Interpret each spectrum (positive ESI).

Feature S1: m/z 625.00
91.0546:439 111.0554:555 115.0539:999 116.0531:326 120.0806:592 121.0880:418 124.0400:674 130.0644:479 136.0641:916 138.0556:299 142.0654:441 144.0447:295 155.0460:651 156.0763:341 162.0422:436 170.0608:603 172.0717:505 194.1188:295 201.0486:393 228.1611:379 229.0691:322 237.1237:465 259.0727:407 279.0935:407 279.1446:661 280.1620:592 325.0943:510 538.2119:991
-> Reads as inorganic or metal-containing ion. A better scan would help confirm this. tR 151 s.

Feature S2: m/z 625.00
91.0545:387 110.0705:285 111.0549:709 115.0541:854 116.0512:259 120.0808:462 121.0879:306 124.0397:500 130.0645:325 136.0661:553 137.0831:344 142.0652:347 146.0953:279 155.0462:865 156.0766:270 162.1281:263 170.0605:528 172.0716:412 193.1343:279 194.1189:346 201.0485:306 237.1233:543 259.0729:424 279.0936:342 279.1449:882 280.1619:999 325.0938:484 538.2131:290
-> Reads as inorganic or metal-containing ion. A better scan would help confirm this. tR 150 s.

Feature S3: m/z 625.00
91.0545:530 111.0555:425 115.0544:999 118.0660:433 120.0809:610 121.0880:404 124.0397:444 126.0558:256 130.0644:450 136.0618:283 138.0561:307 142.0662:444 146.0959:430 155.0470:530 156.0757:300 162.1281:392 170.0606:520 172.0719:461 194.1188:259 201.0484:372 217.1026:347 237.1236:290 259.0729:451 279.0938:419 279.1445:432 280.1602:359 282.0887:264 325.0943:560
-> Reads as inorganic or metal-containing ion. A better scan would help confirm this. tR 149 s.

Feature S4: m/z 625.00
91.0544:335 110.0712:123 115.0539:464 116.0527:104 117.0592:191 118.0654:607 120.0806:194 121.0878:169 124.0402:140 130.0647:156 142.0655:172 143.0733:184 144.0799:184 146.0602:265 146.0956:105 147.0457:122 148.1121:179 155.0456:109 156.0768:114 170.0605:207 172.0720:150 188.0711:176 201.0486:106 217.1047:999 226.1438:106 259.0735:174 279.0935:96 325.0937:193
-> Reads as inorganic or metal-containing ion. A better scan would help confirm this. tR 148 s.

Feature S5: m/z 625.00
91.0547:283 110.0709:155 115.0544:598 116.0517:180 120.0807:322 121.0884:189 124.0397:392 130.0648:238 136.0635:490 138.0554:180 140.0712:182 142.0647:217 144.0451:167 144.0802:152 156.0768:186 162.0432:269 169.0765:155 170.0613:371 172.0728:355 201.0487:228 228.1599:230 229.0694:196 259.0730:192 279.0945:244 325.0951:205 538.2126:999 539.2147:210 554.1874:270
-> Reads as inorganic or metal-containing ion. A better scan would help confirm this. tR 152 s.

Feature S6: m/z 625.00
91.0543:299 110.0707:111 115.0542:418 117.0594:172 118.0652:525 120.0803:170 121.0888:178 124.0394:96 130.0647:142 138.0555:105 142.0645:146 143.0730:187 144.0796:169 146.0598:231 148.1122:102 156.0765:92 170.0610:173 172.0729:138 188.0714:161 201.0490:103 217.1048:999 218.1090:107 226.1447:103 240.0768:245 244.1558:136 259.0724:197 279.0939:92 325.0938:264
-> Reads as inorganic or metal-containing ion. A better scan would help confirm this. tR 147 s.

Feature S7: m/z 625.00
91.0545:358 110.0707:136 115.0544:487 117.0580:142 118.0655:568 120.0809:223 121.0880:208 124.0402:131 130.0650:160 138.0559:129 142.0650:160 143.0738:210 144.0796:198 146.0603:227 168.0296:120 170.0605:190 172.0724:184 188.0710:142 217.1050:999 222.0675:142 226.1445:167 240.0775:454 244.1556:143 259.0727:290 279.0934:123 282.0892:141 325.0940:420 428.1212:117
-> Reads as inorganic or metal-containing ion. A better scan would help confirm this. tR 147 s.

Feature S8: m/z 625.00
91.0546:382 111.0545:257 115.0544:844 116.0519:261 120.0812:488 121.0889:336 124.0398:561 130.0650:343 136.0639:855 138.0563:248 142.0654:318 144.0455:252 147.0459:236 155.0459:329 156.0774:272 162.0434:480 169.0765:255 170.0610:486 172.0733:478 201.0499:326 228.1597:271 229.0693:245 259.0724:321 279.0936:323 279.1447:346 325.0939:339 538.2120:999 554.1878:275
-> Reads as inorganic or metal-containing ion. A better scan would help confirm this. tR 152 s.

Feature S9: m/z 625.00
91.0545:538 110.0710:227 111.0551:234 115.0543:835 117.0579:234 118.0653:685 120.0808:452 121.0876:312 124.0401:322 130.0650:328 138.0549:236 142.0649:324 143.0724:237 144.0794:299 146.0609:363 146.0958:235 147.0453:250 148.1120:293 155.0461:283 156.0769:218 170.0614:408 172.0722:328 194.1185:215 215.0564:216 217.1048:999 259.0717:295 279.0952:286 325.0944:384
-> Reads as inorganic or metal-containing ion. A better scan would help confirm this. tR 148 s.

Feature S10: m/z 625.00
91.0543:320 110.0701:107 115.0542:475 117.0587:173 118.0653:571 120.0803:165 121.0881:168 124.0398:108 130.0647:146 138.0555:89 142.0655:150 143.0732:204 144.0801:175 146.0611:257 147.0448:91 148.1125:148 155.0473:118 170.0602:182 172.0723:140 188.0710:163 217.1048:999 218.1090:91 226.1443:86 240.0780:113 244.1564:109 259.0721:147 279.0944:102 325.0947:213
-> Reads as inorganic or metal-containing ion. A better scan would help confirm this. tR 148 s.

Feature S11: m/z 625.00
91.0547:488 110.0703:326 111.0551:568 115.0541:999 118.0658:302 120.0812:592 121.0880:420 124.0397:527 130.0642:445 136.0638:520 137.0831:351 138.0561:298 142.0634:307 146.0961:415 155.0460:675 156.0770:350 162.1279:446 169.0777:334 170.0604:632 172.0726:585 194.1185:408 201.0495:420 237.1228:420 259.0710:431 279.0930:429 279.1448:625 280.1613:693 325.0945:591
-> Reads as inorganic or metal-containing ion. A better scan would help confirm this. tR 150 s.

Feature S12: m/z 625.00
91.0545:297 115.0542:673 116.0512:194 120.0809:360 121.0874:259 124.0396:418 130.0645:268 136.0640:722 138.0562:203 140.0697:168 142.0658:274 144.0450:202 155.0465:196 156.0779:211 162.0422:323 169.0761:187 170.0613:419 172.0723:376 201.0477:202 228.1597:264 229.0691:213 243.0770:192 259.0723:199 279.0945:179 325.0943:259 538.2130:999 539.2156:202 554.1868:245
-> Reads as inorganic or metal-containing ion. A better scan would help confirm this. tR 152 s.

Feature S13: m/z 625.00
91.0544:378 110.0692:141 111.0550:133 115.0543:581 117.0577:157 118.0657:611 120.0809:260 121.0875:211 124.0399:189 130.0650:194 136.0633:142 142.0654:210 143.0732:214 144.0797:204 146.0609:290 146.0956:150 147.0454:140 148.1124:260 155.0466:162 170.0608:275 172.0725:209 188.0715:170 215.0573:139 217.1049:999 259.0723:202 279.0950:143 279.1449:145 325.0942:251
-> Reads as inorganic or metal-containing ion. A better scan would help confirm this. tR 148 s.

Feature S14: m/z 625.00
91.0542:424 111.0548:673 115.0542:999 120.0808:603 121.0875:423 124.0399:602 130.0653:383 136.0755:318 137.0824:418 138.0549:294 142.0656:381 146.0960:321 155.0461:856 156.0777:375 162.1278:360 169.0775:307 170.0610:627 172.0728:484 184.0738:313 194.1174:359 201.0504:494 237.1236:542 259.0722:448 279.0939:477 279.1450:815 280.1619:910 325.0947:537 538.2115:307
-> Reads as inorganic or metal-containing ion. A better scan would help confirm this. tR 150 s.

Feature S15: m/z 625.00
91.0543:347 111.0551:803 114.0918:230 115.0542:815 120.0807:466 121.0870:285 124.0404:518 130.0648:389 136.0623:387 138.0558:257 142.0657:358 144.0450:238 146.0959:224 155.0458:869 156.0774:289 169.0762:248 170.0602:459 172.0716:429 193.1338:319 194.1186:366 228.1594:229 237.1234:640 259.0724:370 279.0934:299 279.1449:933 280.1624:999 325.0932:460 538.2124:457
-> Reads as inorganic or metal-containing ion. A better scan would help confirm this. tR 151 s.

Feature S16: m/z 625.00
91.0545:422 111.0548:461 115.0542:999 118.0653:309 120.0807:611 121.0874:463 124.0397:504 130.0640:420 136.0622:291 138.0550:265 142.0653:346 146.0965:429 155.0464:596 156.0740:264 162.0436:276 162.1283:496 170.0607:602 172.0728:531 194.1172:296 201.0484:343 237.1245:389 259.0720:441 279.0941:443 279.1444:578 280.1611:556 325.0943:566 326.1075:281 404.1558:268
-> Reads as inorganic or metal-containing ion. A better scan would help confirm this. tR 149 s.

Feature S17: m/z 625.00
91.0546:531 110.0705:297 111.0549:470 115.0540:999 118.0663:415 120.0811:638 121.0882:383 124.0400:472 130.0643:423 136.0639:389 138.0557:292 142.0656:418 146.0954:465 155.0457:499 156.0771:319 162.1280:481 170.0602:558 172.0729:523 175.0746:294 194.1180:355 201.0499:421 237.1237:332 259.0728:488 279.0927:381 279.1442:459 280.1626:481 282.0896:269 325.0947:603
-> Reads as inorganic or metal-containing ion. A better scan would help confirm this. tR 149 s.

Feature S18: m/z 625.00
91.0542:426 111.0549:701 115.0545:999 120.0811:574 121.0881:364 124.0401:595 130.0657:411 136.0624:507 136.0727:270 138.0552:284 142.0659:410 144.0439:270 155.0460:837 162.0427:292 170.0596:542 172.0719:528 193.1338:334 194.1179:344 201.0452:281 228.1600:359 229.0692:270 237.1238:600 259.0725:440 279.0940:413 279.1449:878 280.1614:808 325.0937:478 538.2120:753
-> Reads as inorganic or metal-containing ion. A better scan would help confirm this. tR 151 s.

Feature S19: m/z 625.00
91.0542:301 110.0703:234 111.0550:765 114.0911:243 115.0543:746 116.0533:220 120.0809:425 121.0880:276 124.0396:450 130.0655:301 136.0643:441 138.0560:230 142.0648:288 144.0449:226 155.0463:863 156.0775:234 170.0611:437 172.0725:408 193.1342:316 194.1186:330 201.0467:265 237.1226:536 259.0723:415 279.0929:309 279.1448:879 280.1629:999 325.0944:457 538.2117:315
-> Reads as inorganic or metal-containing ion. A better scan would help confirm this. tR 151 s.

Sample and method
Source given for the study: cover crops
Method: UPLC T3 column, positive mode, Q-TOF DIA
Setting: hydroponic
Material: root exudate
Dataset: CoverCrop RootExudates LCMS/MS DIA
MassIVE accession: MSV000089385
